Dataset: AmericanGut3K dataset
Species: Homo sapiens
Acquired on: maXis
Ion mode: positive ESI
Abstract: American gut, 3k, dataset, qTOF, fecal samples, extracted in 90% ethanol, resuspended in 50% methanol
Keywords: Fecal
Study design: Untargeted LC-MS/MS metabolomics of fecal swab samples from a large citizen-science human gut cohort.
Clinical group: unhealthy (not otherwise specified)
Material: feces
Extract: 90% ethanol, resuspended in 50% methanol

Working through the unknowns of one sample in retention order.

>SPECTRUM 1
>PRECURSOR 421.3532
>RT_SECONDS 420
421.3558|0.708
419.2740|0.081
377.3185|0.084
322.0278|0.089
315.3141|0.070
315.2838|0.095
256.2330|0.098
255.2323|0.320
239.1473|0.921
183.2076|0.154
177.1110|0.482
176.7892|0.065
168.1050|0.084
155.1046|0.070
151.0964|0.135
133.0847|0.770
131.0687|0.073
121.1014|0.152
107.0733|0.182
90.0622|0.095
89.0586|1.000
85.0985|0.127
By mass alone: 121.1014 C9H13+, 89.0586 C4H9O2+. Commonly read as 89.0586 (polyethylene glycol unit), though other structures fit. Formula candidates: C23H49O6+, score 0.48.

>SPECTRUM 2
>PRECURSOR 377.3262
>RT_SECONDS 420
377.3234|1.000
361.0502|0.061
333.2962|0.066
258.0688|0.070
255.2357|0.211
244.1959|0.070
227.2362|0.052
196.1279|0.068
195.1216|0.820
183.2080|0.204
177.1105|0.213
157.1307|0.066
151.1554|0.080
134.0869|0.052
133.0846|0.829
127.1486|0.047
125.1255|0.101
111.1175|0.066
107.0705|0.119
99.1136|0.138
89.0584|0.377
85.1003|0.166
The ion is C21H45O5+. A better scan would help confirm this.

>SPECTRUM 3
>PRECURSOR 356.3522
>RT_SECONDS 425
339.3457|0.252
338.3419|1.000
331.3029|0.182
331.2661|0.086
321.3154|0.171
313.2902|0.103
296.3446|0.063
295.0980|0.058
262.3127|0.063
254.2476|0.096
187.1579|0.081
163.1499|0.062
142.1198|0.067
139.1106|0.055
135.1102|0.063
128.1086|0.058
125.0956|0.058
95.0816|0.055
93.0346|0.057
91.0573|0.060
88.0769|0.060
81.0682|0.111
Mass differences fit H2O to 338.3419, H2O + NH3 to 321.3154. Ion C22H46NO2+, likely [M+H]+ of C22H45NO2; structure open.

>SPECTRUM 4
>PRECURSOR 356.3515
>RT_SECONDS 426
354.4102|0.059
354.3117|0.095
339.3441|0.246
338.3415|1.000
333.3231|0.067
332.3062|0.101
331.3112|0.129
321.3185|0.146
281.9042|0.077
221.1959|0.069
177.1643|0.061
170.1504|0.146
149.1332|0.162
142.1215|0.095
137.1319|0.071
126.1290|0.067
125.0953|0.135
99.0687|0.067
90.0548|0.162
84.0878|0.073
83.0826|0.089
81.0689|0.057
Mass differences fit H2O to 338.3415. Ion C22H46NO2+, likely [M+H]+ of C22H45NO2; structure open.

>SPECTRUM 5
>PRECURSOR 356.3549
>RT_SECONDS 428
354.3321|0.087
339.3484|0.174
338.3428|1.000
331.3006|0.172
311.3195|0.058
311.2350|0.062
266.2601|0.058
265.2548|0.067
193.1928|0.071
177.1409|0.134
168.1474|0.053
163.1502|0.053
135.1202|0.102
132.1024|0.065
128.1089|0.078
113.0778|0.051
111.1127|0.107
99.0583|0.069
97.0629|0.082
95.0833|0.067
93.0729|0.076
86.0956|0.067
Mass differences fit H2O to 338.3428. By mass alone: 132.1024 C6H14NO2+, 86.0956 C5H12N+.

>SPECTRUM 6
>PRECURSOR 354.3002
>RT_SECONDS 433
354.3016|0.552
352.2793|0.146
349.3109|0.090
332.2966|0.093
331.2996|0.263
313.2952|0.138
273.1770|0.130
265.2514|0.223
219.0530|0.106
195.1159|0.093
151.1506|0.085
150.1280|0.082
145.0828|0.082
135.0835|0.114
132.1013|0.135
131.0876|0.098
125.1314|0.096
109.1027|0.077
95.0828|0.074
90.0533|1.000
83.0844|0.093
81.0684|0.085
The ion is C21H40NO3+. Some main peaks are unassigned, so the spectrum may be mixed.

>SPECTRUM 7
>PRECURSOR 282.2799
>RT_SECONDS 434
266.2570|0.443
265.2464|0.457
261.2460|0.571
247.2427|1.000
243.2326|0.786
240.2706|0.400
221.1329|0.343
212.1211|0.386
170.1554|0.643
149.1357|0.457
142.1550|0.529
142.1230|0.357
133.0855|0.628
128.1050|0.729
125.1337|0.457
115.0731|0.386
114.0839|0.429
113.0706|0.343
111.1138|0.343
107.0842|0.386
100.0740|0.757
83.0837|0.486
Mass differences fit H2O + NH3 to 247.2427. By mass alone: 142.1230 C8H16NO+.

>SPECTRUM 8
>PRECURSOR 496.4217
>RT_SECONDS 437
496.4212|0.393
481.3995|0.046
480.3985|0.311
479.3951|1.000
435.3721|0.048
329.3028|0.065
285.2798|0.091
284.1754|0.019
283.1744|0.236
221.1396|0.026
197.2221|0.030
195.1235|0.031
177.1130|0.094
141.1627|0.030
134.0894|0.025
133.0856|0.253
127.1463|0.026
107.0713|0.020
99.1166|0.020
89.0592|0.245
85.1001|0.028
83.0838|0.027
Mass differences fit NH3 to 479.3951. [M+NH4]+ of C26H54O7; a weak lead is 3,6,9,12,15,18-Hexaoxadotriacontan-1-ol, CCCCCCCCCCCCCCOCCOCCOCCOCCOCCOCCO or something close to it. Class: Organooxygen compounds.
Structure candidates for C26H54O7 [M+NH4]+, most likely first: 0.67 3,6,9,12,15,18-Hexaoxadotriacontan-1-ol, CCCCCCCCCCCCCCOCCOCCOCCOCCOCCOCCO | 0.33 something else

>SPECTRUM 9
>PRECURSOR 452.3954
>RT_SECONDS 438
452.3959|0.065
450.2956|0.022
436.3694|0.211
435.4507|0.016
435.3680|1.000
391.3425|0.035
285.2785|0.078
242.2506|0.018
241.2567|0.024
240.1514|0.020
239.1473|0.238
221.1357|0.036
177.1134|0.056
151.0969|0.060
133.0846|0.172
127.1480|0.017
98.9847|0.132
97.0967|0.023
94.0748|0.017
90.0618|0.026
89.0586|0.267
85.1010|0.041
Mass differences fit NH3 to 435.3680. [M+NH4]+ of C24H50O6; a weak lead is CCCCCCCCCCCCCCOCCOCCOCCOCCOCCO or something close to it.
Structure candidates for C24H50O6 [M+NH4]+, most likely first: 0.63 CCCCCCCCCCCCCCOCCOCCOCCOCCOCCO | 0.37 something else

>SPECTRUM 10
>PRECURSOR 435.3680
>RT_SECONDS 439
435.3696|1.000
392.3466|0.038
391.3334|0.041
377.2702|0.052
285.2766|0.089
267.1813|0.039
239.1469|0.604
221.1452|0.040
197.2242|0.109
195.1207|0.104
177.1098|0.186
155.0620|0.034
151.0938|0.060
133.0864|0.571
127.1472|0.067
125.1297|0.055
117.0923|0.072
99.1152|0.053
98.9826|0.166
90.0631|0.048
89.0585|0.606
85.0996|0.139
Ion C24H51O6+, likely [M+H]+ of C24H50O6; structure open. A better scan would help confirm this.
Structure candidates for C24H50O6 [M+H]+, most likely first: 0.31 CCCCCCCCCCCCCCOCCOCCOCCOCCOCCO | 0.13 CCCCCCCOCCOCCOCCOCCOCCOCCCCCCC | 0.04 CCCCCCCCOCCOCCOCCOCCOCCOCCCCCC | 0.04 CCCCCCCCCCOCCOCCOCCOCCOCCOCCCC | 0.48 something else

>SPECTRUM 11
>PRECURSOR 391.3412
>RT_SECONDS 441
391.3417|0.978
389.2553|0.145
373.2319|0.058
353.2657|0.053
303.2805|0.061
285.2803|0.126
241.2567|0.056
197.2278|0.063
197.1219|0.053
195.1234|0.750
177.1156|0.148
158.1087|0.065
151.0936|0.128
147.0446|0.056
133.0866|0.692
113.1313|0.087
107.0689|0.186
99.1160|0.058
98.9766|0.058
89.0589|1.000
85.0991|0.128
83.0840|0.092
Ion C22H47O5+, likely [M+H]+ of C22H46O5; structure open. A better scan would help confirm this.
Structure candidates for C22H46O5 [M+H]+, most likely first: 0.33 2-[2-[2-(2-tetradecoxyethoxy)ethoxy]ethoxy]ethanol, CCCCCCCCCCCCCCOCCOCCOCCOCCO | 0.04 2-[2-[2-(2-tetradecan-6-yloxyethoxy)ethoxy]ethoxy]ethanol, CCCCCCCCC(CCCCC)OCCOCCOCCOCCO | 0.63 something else

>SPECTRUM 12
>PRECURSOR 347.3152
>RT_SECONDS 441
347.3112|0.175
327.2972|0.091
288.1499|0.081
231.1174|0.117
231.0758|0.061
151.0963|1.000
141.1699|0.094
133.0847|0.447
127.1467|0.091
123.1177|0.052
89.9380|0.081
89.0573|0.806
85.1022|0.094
[M+H]+ of C20H42O4; a weak lead is 2-[2-(2-tetradecoxyethoxy)ethoxy]ethanol, CCCCCCCCCCCCCCOCCOCCOCCO or something close to it. A better scan would help confirm this.
Structure candidates for C20H42O4 [M+H]+, most likely first: 0.58 2-[2-(2-tetradecoxyethoxy)ethoxy]ethanol, CCCCCCCCCCCCCCOCCOCCOCCO | 0.42 something else

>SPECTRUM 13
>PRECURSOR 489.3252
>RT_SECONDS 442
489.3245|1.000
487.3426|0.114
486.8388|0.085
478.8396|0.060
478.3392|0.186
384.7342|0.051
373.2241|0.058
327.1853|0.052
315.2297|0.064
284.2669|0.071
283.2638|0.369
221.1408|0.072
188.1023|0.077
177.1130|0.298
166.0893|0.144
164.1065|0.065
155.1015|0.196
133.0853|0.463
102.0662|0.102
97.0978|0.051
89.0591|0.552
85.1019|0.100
By mass alone: 89.0591 C4H9O2+, 85.1019 C6H13+. Commonly read as 89.0591 (polyethylene glycol unit), though other structures fit.

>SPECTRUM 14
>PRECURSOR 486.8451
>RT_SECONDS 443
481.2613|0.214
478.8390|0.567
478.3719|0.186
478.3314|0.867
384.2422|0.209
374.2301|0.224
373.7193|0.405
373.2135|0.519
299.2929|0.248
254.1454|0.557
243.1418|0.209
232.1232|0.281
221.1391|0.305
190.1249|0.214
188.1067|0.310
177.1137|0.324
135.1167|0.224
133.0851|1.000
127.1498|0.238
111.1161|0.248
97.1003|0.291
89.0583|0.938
By mass alone: 135.1167 C10H15+, 111.1161 C8H15+, 97.1003 C7H13+.

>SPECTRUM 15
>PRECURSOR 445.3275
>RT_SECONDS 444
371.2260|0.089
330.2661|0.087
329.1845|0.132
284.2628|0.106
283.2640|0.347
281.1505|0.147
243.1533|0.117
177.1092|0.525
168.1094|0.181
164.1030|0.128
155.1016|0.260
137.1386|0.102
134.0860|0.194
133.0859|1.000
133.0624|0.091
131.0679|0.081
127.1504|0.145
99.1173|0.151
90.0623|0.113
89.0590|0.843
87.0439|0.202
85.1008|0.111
By mass alone: 133.0859 C6H13O3+, 89.0590 C4H9O2+, 87.0439 C4H7O2+. Commonly read as 133.0859 (polyethylene glycol unit), 89.0590 (polyethylene glycol unit), though other structures fit.

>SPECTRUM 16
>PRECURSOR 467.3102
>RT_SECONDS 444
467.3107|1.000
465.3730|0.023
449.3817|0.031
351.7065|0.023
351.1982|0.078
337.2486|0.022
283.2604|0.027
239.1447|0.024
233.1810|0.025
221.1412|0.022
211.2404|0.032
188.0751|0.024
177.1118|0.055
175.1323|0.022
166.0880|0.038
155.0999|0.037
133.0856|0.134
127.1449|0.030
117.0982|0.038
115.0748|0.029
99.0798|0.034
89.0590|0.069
Best ion formula, uncertain: C23H48O7P+. A better scan would help confirm this.

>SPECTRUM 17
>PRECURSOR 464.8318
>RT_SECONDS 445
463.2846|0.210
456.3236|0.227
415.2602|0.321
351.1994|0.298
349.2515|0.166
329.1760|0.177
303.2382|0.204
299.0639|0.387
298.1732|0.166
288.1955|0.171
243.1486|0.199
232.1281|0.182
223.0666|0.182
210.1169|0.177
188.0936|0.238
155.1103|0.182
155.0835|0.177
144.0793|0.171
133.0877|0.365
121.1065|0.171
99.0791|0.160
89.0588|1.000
By mass alone: 89.0588 C4H9O2+. Commonly read as 89.0588 (polyethylene glycol unit), though other structures fit.

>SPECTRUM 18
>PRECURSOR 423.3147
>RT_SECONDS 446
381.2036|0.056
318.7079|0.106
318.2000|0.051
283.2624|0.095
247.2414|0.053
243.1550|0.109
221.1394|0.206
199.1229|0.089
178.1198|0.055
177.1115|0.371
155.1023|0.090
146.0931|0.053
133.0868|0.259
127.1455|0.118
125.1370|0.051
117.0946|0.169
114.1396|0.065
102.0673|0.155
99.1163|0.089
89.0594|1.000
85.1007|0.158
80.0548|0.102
By mass alone: 99.1163 C7H15+, 89.0594 C4H9O2+, 85.1007 C6H13+. Commonly read as 89.0594 (polyethylene glycol unit), though other structures fit.

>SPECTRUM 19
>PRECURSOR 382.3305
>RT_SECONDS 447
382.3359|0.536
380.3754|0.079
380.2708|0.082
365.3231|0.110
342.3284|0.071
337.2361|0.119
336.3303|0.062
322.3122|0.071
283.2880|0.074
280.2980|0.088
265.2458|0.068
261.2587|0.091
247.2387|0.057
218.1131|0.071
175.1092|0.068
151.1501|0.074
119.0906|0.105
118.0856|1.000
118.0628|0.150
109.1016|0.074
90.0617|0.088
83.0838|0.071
By mass alone: 118.0856 C5H12NO2+, 109.1016 C8H13+. Formula candidates: C23H44NO3+, score 0.37. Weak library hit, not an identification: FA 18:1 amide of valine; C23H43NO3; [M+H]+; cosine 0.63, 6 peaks.

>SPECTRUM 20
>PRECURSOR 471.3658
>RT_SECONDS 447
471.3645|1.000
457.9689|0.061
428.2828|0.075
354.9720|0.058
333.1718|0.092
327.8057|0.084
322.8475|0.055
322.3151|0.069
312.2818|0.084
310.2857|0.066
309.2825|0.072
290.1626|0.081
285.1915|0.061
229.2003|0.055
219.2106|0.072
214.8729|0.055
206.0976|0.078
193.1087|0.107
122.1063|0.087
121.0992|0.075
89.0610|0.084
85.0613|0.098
Best ion formula, uncertain: C27H51O6+. A better scan would help confirm this.

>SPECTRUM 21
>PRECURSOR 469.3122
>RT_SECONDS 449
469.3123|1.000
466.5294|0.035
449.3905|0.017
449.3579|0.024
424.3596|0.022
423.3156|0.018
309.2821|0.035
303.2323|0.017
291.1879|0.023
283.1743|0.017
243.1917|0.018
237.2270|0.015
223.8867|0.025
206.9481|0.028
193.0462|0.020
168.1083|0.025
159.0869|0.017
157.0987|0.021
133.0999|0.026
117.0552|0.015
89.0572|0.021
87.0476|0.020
Best ion formula, uncertain: C24H46NaO7+. This ion alone may not settle the call.

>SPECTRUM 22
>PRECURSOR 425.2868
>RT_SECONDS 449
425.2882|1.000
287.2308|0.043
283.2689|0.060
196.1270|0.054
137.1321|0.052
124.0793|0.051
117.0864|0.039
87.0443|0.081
The ion is C22H42NaO6+. A better scan would help confirm this.
